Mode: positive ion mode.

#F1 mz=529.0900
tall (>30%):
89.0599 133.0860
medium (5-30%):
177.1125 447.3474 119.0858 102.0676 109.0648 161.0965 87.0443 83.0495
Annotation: Ion formula probably C27H22KO9+. Confidence 0.56. It comes off at 6.8 min.
Assigned peaks: 161.0965: C11H13O+; 119.0858: C9H11+; 109.0648: C7H9O+; 89.0599: C4H9O2+; 87.0443: C4H7O2+; 83.0495: C5H7O+

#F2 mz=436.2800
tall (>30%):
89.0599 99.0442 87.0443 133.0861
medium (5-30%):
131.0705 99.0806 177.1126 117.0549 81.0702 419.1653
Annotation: Ion formula probably C23H38N3O5+. A better scan would help confirm this. Confidence 0.50. It comes off at 6.8 min.
Assigned peaks: 131.0705: C6H11O3+; 117.0549: C5H9O3+; 99.0806: C6H11O+; 99.0442: C5H7O2+; 87.0443: C4H7O2+; 81.0702: C6H9+

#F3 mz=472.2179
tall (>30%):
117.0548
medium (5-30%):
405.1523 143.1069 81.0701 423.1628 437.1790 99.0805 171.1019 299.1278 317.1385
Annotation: C22H34NO10+; most likely C22H30O10 as [M+NH4]+. No structure assigned. Confidence 0.90. It comes off at 6.8 min.
Assigned peaks: 171.1019: C9H15O3+; 143.1069: C8H15O2+; 117.0548: C5H9O3+; 99.0805: C6H11O+; 81.0701: C6H9+

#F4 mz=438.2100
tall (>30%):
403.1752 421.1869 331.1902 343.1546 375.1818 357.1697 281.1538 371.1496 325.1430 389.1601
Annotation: Formula: undetermined. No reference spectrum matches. It comes off at 6.8 min.

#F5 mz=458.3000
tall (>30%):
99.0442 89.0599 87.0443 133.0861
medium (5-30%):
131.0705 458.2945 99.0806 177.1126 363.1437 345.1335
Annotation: Fragments with one fitting formula: 133.0861 C6H13O3+, 131.0705 C6H11O3+, 99.0806 C6H11O+, 99.0442 C5H7O2+, 89.0599 C4H9O2+, 87.0443 C4H7O2+. Often a marker: 133.0861 (polyethylene glycol unit), 89.0599 (polyethylene glycol unit); isomers are possible. Formula: undetermined. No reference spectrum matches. It comes off at 6.9 min.

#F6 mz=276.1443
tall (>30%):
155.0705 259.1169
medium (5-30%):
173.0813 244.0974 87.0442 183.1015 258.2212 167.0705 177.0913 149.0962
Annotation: C12H22NO6+; most likely C12H18O6 as [M+NH4]+. No structure assigned. Confidence 0.90. It comes off at 6.9 min.
Assigned peaks: 183.1015: C10H15O3+; 177.0913: C11H13O2+; 173.0813: C8H13O4+; 167.0705: C9H11O3+; 155.0705: C8H11O3+; 149.0962: C10H13O+; 87.0442: C4H7O2+

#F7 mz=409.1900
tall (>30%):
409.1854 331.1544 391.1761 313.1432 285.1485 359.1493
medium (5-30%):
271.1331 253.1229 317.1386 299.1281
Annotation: Reads as calcium adduct ion (CaC17H36NO5Cl+). Confidence 0.80. It comes off at 6.9 min.

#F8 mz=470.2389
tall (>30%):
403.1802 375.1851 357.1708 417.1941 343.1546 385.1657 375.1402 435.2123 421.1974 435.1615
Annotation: C23H36NO9+; most likely C23H32O9 as [M+NH4]+. No structure assigned. It comes off at 7.0 min.

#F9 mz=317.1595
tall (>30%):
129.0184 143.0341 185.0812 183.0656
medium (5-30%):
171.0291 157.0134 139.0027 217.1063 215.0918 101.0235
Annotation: C15H25O7+; most likely C15H24O7 as [M+H]+. No structure assigned. Confidence 0.86. It comes off at 7.0 min.
Assigned peaks: 217.1063: C10H17O5+; 215.0918: C10H15O5+; 185.0812: C9H13O4+; 183.0656: C9H11O4+; 171.0291: C7H7O5+; 157.0134: C6H5O5+; 143.0341: C6H7O4+; 129.0184: C5H5O4+; 101.0235: C4H5O3+

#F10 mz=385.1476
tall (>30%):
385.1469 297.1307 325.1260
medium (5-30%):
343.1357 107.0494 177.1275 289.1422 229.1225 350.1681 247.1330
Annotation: Ion formula probably C16H26NaO9+. This ion alone may not settle the call. Confidence 0.90. It comes off at 7.0 min.
Assigned peaks: 385.1469: precursor; 343.1357: C14H24NaO8+; 325.1260: C14H22NaO7+; 297.1307: C13H22NaO6+; 289.1422: C15H22NaO4+; 247.1330: C15H19O3+; 229.1225: C15H17O2+; 177.1275: C12H17O+; 107.0494: C7H7O+

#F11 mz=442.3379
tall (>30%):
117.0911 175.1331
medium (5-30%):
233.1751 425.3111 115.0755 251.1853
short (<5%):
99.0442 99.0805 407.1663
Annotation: [M+NH4]+ of C21H44O8, probably PPG (7), CC(O)COC(C)COC(C)COC(C)COC(C)COC(C)COC(C)CO. Confidence 0.73. It comes off at 7.0 min.
Candidates for C21H44O8 [M+NH4]+, with the chance of each: PPG (7), CC(O)COC(C)COC(C)COC(C)COC(C)COC(C)COC(C)CO, p=0.73; CC(O)COCC(C)OCC(C)OCC(C)OCC(C)OCC(C)OCC(C)O, p=0.04; other, p=0.23
Assigned peaks: 425.3111: C21H45O8+; 251.1853: C12H27O5+; 233.1751: C12H25O4+; 175.1331: C9H19O3+; 117.0911: C6H13O2+; 115.0755: C6H11O2+; 99.0805: C6H11O+; 99.0442: C5H7O2+

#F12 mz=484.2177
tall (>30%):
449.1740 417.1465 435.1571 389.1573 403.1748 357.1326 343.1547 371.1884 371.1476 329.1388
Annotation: The ion is C23H34NO10+. A better scan would help confirm this. It comes off at 7.0 min.

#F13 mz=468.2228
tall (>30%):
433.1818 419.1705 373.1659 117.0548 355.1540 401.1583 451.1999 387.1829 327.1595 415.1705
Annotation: C23H34NO9+; most likely C23H30O9 as [M+NH4]+. No structure assigned. Confidence 0.96. It comes off at 7.1 min.
Assigned peaks: 419.1705: C22H27O8+; 373.1659: C21H25O6+; 355.1540: C21H23O5+; 327.1595: C20H23O4+; 117.0548: C5H9O3+

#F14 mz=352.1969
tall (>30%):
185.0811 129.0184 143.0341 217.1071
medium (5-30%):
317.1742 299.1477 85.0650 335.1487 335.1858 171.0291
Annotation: C15H30NO8+; most likely C15H26O8 as [M+NH4]+. No structure assigned. Class: Carboxylic acids and derivatives. A better scan would help confirm this. Confidence 0.93. It comes off at 7.1 min.
Assigned peaks: 217.1071: C10H17O5+; 185.0811: C9H13O4+; 171.0291: C7H7O5+; 143.0341: C6H7O4+; 129.0184: C5H5O4+; 85.0650: C5H9O+

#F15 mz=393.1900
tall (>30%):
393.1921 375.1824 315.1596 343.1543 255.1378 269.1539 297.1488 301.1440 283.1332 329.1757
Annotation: C21H29O7+; most likely C21H28O7 as [M+H]+. No structure assigned. Confidence 0.85. It comes off at 7.1 min.
Assigned peaks: 393.1921: precursor; 343.1543: C20H23O5+; 329.1757: C20H25O4+; 315.1596: C19H23O4+; 301.1440: C18H21O4+; 297.1488: C19H21O3+; 283.1332: C18H19O3+; 269.1539: C18H21O2+; 255.1378: C17H19O2+

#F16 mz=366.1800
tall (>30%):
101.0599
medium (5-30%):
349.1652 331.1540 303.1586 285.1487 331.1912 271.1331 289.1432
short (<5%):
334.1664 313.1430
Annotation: Likely metal adduct ion. Confidence 0.50. It comes off at 7.1 min.

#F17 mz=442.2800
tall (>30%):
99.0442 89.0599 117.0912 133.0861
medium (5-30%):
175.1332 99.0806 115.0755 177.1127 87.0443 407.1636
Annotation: Ion formula probably C23H40NO7+. This spectrum alone may not be enough to confirm it. Confidence 0.58. It comes off at 7.1 min.
Assigned peaks: 177.1127: C8H17O4+; 175.1332: C9H19O3+; 133.0861: C6H13O3+; 117.0912: C6H13O2+; 115.0755: C6H11O2+; 99.0806: C6H11O+; 99.0442: C5H7O2+; 89.0599: C4H9O2+; 87.0443: C4H7O2+

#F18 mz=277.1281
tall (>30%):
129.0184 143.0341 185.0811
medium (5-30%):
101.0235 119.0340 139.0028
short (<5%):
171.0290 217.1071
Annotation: [M+H]+ of C12H20O7; best candidate, uncertain: CCCCOC(=O)CC(O)(CC(=O)OC)C(=O)OC. Confidence 0.50. It comes off at 7.2 min.
Candidates for C12H20O7 [M+H]+, with the chance of each: CCCCOC(=O)CC(O)(CC(=O)OC)C(=O)OC, p=0.50; other, p=0.50
Assigned peaks: 217.1071: C10H17O5+; 185.0811: C9H13O4+; 143.0341: C6H7O4+; 129.0184: C5H5O4+; 119.0340: C4H7O4+; 101.0235: C4H5O3+

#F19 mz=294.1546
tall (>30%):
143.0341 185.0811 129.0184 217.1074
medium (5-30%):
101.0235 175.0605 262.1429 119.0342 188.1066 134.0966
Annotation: [M+NH4]+ of C12H20O7; best candidate, uncertain: CCCCOC(=O)CC(O)(CC(=O)OC)C(=O)OC. Confidence 0.64. It comes off at 7.2 min.
Candidates for C12H20O7 [M+NH4]+, with the chance of each: CCCCOC(=O)CC(O)(CC(=O)OC)C(=O)OC, p=0.64; other, p=0.36
Assigned peaks: 217.1074: C10H17O5+; 185.0811: C9H13O4+; 175.0605: C7H11O5+; 143.0341: C6H7O4+; 129.0184: C5H5O4+; 119.0342: C4H7O4+; 101.0235: C4H5O3+

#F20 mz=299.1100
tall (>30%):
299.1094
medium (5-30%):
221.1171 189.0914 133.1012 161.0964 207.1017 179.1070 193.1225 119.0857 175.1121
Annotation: C12H20NaO7+; most likely C12H20O7 as [M+Na]+. No structure assigned. Class: Carboxylic acids and derivatives. This ion alone may not settle the call. Confidence 0.93. It comes off at 7.2 min.
Assigned peaks: 299.1094: precursor; 207.1017: C12H15O3+; 179.1070: C11H15O2+; 161.0964: C11H13O+; 133.1012: C10H13+; 119.0857: C9H11+

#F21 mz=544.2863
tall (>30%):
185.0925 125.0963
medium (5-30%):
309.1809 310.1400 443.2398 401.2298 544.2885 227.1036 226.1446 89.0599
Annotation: Fragments with one fitting formula: 125.0963 C8H13O+, 89.0599 C4H9O2+. Formula: undetermined. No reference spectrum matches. It comes off at 7.2 min.

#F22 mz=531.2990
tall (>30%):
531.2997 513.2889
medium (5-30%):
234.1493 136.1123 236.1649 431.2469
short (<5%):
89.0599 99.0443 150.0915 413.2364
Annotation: Losses from the precursor: H2O to 513.2889. Fragments with one fitting formula: 150.0915 C9H12NO+, 136.1123 C9H14N+, 99.0443 C5H7O2+, 89.0599 C4H9O2+. Formula: undetermined. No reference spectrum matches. It comes off at 7.3 min.

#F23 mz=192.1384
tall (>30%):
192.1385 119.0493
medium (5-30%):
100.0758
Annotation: [M+H]+ of C12H17NO; best candidate, uncertain: DEET, CCN(CC)C(=O)c1cccc(C)c1. Confidence 0.52. It comes off at 7.4 min.
Candidates for C12H17NO [M+H]+, with the chance of each: DEET, CCN(CC)C(=O)c1cccc(C)c1, p=0.52; other, p=0.48
Assigned peaks: 192.1385: precursor; 119.0493: C8H7O+; 100.0758: C5H10NO+

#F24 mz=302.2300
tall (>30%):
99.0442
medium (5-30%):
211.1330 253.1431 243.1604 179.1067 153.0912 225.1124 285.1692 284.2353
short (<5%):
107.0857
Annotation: Fragments with one fitting formula: 99.0442 C5H7O2+. Formula: undetermined. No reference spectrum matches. It comes off at 7.4 min.

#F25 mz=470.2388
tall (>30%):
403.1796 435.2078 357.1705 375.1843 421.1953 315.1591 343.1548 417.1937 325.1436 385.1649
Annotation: The ion is C23H36NO9+. It comes off at 7.4 min.

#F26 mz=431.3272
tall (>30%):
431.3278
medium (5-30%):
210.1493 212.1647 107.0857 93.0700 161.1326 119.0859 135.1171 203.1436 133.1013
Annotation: C26H43N2O3+; most likely C26H42N2O3 as [M+H]+. No structure assigned. Confidence 0.89. It comes off at 7.5 min.
Assigned peaks: 431.3278: precursor; 212.1647: C12H22NO2+; 210.1493: C12H20NO2+; 203.1436: C14H19O+; 161.1326: C12H17+; 135.1171: C10H15+; 133.1013: C10H13+; 119.0859: C9H11+; 107.0857: C8H11+; 93.0700: C7H9+

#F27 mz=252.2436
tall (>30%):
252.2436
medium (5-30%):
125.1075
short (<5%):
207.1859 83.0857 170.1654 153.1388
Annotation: [M+H]+ of C15H29N3; best candidate, uncertain: 2,3-dicyclohexyl-1,1-dimethylguanidine, CN(C)C(=NC1CCCCC1)NC1CCCCC1. Confidence 0.51. It comes off at 7.5 min.
Candidates for C15H29N3 [M+H]+, with the chance of each: 2,3-dicyclohexyl-1,1-dimethylguanidine, CN(C)C(=NC1CCCCC1)NC1CCCCC1, p=0.51; other, p=0.49
Assigned peaks: 252.2436: precursor; 207.1859: C13H23N2+; 170.1654: C9H20N3+; 153.1388: C9H17N2+; 125.1075: C7H13N2+; 83.0857: C6H11+

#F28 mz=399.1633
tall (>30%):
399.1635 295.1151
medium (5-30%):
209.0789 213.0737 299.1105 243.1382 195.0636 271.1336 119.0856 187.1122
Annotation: Ion formula probably C17H28NaO9+. Confidence 0.72. It comes off at 7.5 min.
Assigned peaks: 399.1635: precursor; 299.1105: C12H20NaO7+; 295.1151: C13H20NaO6+; 243.1382: C16H19O2+; 213.0737: C8H14NaO5+; 209.0789: C9H14NaO4+; 195.0636: C8H12NaO4+; 187.1122: C13H15O+; 119.0856: C9H11+

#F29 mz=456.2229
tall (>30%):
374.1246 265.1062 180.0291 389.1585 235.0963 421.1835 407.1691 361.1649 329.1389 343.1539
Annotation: The ion is C22H34NO9+. Confidence 0.99. It comes off at 7.6 min.
Assigned peaks: 407.1691: C21H27O8+; 389.1585: C21H25O7+; 361.1649: C20H25O6+; 343.1539: C20H23O5+; 329.1389: C19H21O5+; 235.0963: C13H15O4+; 180.0291: C8H6NO4+

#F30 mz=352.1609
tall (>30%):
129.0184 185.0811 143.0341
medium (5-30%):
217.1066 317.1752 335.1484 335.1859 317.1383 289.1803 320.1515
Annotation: [M+NH4]+ of C14H22O9; a weak lead is CCCCOC(=O)COC(=O)CC(O)(CC(=O)OC)C(=O)OC or something close to it. Confidence 0.52. It comes off at 7.6 min.
Assigned peaks: 217.1066: C10H17O5+; 185.0811: C9H13O4+; 143.0341: C6H7O4+; 129.0184: C5H5O4+

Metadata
Source given for the study: environmental samples
Acquired on: Q Exactive
This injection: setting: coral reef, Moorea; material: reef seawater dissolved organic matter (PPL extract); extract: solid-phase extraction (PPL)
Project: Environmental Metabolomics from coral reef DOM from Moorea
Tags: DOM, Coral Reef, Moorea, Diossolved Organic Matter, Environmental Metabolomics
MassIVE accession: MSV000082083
